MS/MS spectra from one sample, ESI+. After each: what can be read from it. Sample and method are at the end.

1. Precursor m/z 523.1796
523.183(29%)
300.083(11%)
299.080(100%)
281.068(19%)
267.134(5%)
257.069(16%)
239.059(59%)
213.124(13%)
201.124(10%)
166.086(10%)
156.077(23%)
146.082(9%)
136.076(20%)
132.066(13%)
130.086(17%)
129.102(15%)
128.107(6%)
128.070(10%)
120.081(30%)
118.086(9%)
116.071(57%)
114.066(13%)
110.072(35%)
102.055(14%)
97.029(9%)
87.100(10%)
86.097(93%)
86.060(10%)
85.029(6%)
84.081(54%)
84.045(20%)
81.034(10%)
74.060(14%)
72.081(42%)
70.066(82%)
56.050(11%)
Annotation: Fragments with one fitting formula: 146.082 C6H12NO3+, 132.066 C5H10NO3+, 120.081 C8H10N+, 118.086 C5H12NO2+, 116.071 C5H10NO2+, 102.055 C4H8NO2+, 86.097 C5H12N+, 86.060 C4H8NO+, 85.029 C4H5O2+, 84.081 C5H10N+, 84.045 C4H6NO+, 74.060 C3H8NO+, 72.081 C4H10N+, 70.066 C4H8N+, 56.050 C3H6N+. Formula: undetermined. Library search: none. RT = 138 s

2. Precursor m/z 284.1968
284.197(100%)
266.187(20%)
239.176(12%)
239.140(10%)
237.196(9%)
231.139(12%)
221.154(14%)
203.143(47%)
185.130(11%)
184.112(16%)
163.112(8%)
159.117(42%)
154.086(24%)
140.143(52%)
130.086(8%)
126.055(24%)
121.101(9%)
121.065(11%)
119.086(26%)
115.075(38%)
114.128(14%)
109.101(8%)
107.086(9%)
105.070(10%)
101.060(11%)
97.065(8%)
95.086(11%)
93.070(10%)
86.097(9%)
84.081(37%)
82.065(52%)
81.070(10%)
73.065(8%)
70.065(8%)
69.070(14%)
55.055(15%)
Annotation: Tentative composition C14H26N3O3+. RT = 150 s.
Fragment ions: 284.197: C14H26N3O3+ (precursor); 266.187: C14H24N3O2+ (loss of H2O); 239.176: C13H23N2O2+ (loss of CH3NO); 239.140: C12H19N2O3+ (loss of C2H7N); 184.112: C13H14N+; 163.112: C11H15O+; 159.117: C12H15+; 154.086: C8H12NO2+; 140.143: C9H18N+; 130.086: C6H12NO2+; 126.055: C6H8NO2+; 121.065: C8H9O+; 119.086: C9H11+; 115.075: C6H11O2+; 114.128: C7H16N+; 109.101: C8H13+; 107.086: C8H11+; 105.070: C8H9+; 101.060: C5H9O2+; 97.065: C6H9O+; 95.086: C7H11+; 93.070: C7H9+; 86.097: C5H12N+; 84.081: C5H10N+; 82.065: C5H8N+; 81.070: C6H9+; 73.065: C4H9O+; 70.065: C4H8N+; 69.070: C5H9+; 55.055: C4H7+
Ranked candidates for C14H25N3O3 [M+H]+: CC(C)C(CO)CC(N=[N+]=[N-])C1CC(C(C)C)C(=O)O1 38%; CCOC(=O)C1(C)CCC(C(C)=NNC(N)=O)C1(C)C 4%; something else 58%

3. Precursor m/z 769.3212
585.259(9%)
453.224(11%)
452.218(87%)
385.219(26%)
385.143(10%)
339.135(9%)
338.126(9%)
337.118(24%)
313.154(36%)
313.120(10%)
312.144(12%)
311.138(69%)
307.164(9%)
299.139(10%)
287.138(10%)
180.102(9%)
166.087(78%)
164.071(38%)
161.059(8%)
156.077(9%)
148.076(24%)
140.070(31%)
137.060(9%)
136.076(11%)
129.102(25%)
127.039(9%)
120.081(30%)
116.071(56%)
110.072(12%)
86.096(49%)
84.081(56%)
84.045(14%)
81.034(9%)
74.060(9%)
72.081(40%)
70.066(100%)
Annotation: Fragments with one fitting formula: 120.081 C8H10N+, 116.071 C5H10NO2+, 86.096 C5H12N+, 84.081 C5H10N+, 84.045 C4H6NO+, 74.060 C3H8NO+, 72.081 C4H10N+, 70.066 C4H8N+. Formula: undetermined. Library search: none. RT = 154 s

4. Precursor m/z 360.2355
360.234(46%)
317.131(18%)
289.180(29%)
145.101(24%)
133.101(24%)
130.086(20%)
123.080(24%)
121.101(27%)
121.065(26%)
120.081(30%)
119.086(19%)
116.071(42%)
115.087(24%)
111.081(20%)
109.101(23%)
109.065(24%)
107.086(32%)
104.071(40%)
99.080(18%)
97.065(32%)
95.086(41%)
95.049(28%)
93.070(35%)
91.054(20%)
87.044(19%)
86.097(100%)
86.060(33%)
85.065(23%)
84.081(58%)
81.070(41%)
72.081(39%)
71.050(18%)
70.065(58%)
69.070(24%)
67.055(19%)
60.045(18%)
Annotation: Fragments with one fitting formula: 145.101 C11H13+, 120.081 C8H10N+, 119.086 C9H11+, 116.071 C5H10NO2+, 115.087 C5H11N2O+, 109.101 C8H13+, 107.086 C8H11+, 104.071 C4H10NO2+, 95.086 C7H11+, 93.070 C7H9+, 91.054 C7H7+, 87.044 C4H7O2+, 86.097 C5H12N+, 86.060 C4H8NO+, 84.081 C5H10N+, 81.070 C6H9+, 72.081 C4H10N+, 71.050 C4H7O+, 70.065 C4H8N+, 69.070 C5H9+, 67.055 C5H7+, 60.045 C2H6NO+. Formula candidates: C18H34NO6+ (100% of fragment height). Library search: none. RT = 155 s

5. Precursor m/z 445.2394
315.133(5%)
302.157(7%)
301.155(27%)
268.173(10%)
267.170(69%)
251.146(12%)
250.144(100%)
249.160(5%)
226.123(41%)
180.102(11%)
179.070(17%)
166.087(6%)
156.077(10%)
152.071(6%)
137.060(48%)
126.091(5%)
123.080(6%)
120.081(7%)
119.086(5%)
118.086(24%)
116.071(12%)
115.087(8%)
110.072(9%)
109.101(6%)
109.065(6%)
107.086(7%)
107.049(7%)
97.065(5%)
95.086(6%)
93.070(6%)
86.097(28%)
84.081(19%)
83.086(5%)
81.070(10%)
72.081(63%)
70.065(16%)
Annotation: Fragments with one fitting formula: 120.081 C8H10N+, 119.086 C9H11+, 118.086 C5H12NO2+, 116.071 C5H10NO2+, 115.087 C5H11N2O+, 109.101 C8H13+, 107.086 C8H11+, 95.086 C7H11+, 93.070 C7H9+, 86.097 C5H12N+, 84.081 C5H10N+, 83.086 C6H11+, 81.070 C6H9+, 72.081 C4H10N+, 70.065 C4H8N+. Formula: undetermined. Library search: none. RT = 172 s

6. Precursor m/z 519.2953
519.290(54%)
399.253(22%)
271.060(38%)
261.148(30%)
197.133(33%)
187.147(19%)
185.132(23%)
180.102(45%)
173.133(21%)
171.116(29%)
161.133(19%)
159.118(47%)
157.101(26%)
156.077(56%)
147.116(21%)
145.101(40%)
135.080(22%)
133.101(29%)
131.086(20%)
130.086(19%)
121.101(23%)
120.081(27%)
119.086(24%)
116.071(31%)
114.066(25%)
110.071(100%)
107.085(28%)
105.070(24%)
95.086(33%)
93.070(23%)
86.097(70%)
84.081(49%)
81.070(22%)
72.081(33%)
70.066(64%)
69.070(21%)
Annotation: Fragments with one fitting formula: 173.133 C13H17+, 171.116 C13H15+, 161.133 C12H17+, 159.118 C12H15+, 157.101 C12H13+, 147.116 C11H15+, 145.101 C11H13+, 131.086 C10H11+, 120.081 C8H10N+, 119.086 C9H11+, 116.071 C5H10NO2+, 107.085 C8H11+, 105.070 C8H9+, 95.086 C7H11+, 93.070 C7H9+, 86.097 C5H12N+, 84.081 C5H10N+, 81.070 C6H9+, 72.081 C4H10N+, 70.066 C4H8N+, 69.070 C5H9+. Formula: undetermined. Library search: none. RT = 177 s

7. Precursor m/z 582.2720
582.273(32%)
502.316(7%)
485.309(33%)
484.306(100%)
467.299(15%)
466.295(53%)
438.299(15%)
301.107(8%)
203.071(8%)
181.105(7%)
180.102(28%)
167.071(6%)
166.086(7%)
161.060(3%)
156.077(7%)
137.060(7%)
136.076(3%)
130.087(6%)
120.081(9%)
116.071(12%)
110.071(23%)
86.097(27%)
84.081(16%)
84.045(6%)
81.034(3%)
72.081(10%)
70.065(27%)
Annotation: Tentative composition C27H45NNaO9S+. Class: Steroids and steroid derivatives. RT = 183 s.
Fragment ions: 582.273: C27H45NNaO9S+ (precursor); 502.316: C27H45NNaO6+ (loss of SO3); 484.306: C27H43NNaO5+ (loss of H2O4S); 466.295: C24H45NNaO4S+; 180.102: C10H14NO2+; 167.071: C9H11O3+; 166.086: C9H12NO2+; 137.060: C8H9O2+; 130.087: C6H12NO2+; 120.081: C8H10N+; 116.071: C5H10NO2+; 86.097: C5H12N+; 84.081: C5H10N+; 84.045: C4H6NO+; 72.081: C4H10N+; 70.065: C4H8N+

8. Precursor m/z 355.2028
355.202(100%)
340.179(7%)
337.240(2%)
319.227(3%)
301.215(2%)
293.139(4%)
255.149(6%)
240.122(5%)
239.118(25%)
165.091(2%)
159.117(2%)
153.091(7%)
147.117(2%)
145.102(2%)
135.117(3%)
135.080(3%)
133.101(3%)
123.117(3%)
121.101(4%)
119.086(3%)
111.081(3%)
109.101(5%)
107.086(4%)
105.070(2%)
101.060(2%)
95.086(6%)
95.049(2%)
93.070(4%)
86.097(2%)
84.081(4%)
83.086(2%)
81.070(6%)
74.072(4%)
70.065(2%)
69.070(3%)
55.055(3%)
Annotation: Precursor loses HCl to 319.227. Fragments with one fitting formula: 159.117 C12H15+, 147.117 C11H15+, 145.102 C11H13+, 135.117 C10H15+, 123.117 C9H15+, 119.086 C9H11+, 109.101 C8H13+, 107.086 C8H11+, 105.070 C8H9+, 95.086 C7H11+, 93.070 C7H9+, 86.097 C5H12N+, 84.081 C5H10N+, 83.086 C6H11+, 81.070 C6H9+, 74.072 C2H8N3+, 70.065 C4H8N+, 69.070 C5H9+, 55.055 C4H7+. Formula candidates: C21H27N2O3+ (91% of fragment height). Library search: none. RT = 185 s

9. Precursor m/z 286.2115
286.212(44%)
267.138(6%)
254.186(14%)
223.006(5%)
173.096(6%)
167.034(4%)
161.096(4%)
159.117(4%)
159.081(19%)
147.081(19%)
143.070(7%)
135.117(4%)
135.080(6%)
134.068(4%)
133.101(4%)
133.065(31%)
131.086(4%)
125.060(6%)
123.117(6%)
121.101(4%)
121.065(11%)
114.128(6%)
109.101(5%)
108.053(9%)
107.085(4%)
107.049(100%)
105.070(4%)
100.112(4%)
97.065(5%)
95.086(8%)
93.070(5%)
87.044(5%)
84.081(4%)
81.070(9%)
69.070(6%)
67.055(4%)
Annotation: Precursor loses CH4O to 254.186. Formula candidates: C14H28N3O3+ (86% of fragment height). The first would be C14H27N3O3 as [M+H]+. Assuming C14H28N3O3+: main product ions: 254.186 C13H24N3O2+, 161.096 C11H13O+, 147.081 C10H11O+, 143.070 C7H11O3+, 135.080 C9H11O+, 133.065 C9H9O+, 125.060 C7H9O2+, 123.117 C9H15+, 121.065 C8H9O+, 114.128 C7H16N+, 109.101 C8H13+, 107.085 C8H11+, 107.049 C7H7O+, 97.065 C6H9O+, 95.086 C7H11+, 93.070 C7H9+, 87.044 C4H7O2+, 81.070 C6H9+, 69.070 C5H9+. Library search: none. RT = 192 s

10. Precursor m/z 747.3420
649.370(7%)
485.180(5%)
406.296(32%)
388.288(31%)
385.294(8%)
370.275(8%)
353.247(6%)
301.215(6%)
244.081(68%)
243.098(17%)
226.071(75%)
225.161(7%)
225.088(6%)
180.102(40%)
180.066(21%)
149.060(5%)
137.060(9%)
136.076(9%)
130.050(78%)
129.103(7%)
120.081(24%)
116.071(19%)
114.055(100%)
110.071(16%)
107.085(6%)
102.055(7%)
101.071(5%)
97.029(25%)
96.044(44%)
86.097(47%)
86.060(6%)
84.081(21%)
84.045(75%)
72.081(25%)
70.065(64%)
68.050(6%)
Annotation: Fragments with one fitting formula: 130.050 C5H8NO3+, 129.103 C6H13N2O+, 120.081 C8H10N+, 116.071 C5H10NO2+, 114.055 C5H8NO2+, 107.085 C8H11+, 102.055 C4H8NO2+, 101.071 C4H9N2O+, 86.097 C5H12N+, 86.060 C4H8NO+, 84.081 C5H10N+, 84.045 C4H6NO+, 72.081 C4H10N+, 70.065 C4H8N+, 68.050 C4H6N+. Formula: undetermined. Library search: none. RT = 203 s

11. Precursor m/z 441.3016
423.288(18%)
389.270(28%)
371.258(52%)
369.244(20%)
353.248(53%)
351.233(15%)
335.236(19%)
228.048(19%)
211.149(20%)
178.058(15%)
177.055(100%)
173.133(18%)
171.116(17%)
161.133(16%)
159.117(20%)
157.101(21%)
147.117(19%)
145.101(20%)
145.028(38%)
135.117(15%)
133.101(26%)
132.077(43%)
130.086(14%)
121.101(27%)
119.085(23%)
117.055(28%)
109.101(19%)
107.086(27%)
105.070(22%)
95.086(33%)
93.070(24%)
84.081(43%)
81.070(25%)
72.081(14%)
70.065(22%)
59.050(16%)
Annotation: Fragments with one fitting formula: 173.133 C13H17+, 171.116 C13H15+, 161.133 C12H17+, 159.117 C12H15+, 157.101 C12H13+, 147.117 C11H15+, 145.101 C11H13+, 135.117 C10H15+, 119.085 C9H11+, 117.055 C5H9O3+, 109.101 C8H13+, 107.086 C8H11+, 105.070 C8H9+, 95.086 C7H11+, 93.070 C7H9+, 84.081 C5H10N+, 81.070 C6H9+, 72.081 C4H10N+, 70.065 C4H8N+, 59.050 C3H7O+. Formula: undetermined. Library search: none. RT = 212 s

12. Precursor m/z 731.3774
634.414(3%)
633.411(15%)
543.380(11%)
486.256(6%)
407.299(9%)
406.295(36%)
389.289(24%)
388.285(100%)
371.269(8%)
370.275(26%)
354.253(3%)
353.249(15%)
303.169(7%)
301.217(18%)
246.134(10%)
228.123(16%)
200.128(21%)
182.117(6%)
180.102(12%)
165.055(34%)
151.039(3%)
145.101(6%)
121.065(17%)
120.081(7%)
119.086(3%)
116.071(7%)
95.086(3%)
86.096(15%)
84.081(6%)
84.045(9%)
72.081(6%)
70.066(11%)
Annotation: Fragments with one fitting formula: 145.101 C11H13+, 120.081 C8H10N+, 116.071 C5H10NO2+, 86.096 C5H12N+, 84.081 C5H10N+, 84.045 C4H6NO+, 72.081 C4H10N+, 70.066 C4H8N+. Formula: undetermined. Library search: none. RT = 214 s

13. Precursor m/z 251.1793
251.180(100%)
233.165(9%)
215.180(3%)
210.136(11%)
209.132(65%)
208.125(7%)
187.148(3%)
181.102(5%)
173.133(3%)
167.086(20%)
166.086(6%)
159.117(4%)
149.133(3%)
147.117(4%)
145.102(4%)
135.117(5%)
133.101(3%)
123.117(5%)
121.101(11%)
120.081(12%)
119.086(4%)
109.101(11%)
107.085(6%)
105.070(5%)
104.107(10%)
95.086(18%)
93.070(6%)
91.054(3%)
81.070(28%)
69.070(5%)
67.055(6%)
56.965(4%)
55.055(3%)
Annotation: Precursor loses C3H6 to 209.132. Fragments with one fitting formula: 159.117 C12H15+, 147.117 C11H15+, 145.102 C11H13+, 119.086 C9H11+, 107.085 C8H11+, 105.070 C8H9+, 104.107 C5H14NO+, 95.086 C7H11+, 93.070 C7H9+, 91.054 C7H7+, 81.070 C6H9+, 69.070 C5H9+, 67.055 C5H7+, 55.055 C4H7+. Formula: undetermined. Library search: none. RT = 215 s

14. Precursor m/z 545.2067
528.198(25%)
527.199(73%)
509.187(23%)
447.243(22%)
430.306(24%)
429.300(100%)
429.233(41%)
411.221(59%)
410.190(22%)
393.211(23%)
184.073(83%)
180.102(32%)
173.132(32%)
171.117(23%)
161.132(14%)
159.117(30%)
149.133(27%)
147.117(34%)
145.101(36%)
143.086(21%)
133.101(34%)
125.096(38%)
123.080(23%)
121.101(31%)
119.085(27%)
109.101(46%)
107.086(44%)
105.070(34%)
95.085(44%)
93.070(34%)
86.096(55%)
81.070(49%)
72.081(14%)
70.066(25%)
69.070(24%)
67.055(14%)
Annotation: Precursor loses H2O to 527.199, 2 H2O to 509.187. Fragments with one fitting formula: 173.132 C13H17+, 171.117 C13H15+, 161.132 C12H17+, 159.117 C12H15+, 149.133 C11H17+, 147.117 C11H15+, 145.101 C11H13+, 143.086 C11H11+, 119.085 C9H11+, 109.101 C8H13+, 107.086 C8H11+, 105.070 C8H9+, 95.085 C7H11+, 93.070 C7H9+, 86.096 C5H12N+, 81.070 C6H9+, 72.081 C4H10N+, 70.066 C4H8N+, 69.070 C5H9+, 67.055 C5H7+. Formula: undetermined. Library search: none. RT = 226 s

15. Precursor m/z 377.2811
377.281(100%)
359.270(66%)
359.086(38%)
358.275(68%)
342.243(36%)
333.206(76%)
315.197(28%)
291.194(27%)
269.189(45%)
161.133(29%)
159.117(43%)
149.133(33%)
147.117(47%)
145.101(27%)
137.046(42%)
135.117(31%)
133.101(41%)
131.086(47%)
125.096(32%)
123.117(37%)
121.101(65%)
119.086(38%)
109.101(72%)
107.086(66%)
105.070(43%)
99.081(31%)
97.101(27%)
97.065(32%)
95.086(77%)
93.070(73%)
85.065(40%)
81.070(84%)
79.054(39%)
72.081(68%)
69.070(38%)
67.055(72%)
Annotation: Tentative composition C22H37N2O3+. RT = 229 s.
Fragment ions: 377.281: C22H37N2O3+ (precursor); 359.270: C22H35N2O2+ (loss of H2O); 342.243: C22H32NO2+ (loss of H2O + NH3); 291.194: C18H27O3+ (loss of C4H10N2); 269.189: C19H25O+; 161.133: C12H17+; 159.117: C12H15+; 149.133: C11H17+; 147.117: C11H15+; 145.101: C11H13+; 135.117: C10H15+; 131.086: C10H11+; 125.096: C8H13O+; 123.117: C9H15+; 119.086: C9H11+; 109.101: C8H13+; 107.086: C8H11+; 105.070: C8H9+; 99.081: C6H11O+; 97.101: C7H13+; 97.065: C6H9O+; 95.086: C7H11+; 93.070: C7H9+; 85.065: C5H9O+; 81.070: C6H9+; 79.054: C6H7+; 72.081: C4H10N+; 69.070: C5H9+; 67.055: C5H7+

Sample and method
Sample origin: Mus musculus
Mass spectrometer: Q Exactive
Study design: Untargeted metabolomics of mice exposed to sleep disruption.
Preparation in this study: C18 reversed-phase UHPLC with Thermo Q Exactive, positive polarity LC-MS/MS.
Treatment: sleep disruption (group not specified)
Strain: C57BL/6N
Method: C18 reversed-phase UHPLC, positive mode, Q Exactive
Title: ONR MouseStudy
Tags: Sleep disruption
